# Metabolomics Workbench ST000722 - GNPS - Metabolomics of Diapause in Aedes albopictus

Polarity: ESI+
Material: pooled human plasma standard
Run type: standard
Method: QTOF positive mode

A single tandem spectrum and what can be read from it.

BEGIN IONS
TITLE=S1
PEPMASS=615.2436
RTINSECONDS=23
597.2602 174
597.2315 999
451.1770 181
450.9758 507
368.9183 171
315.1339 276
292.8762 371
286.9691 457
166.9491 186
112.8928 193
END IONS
Best ion formula, uncertain: C33H35N4O8+. This spectrum alone may not be enough to confirm it.
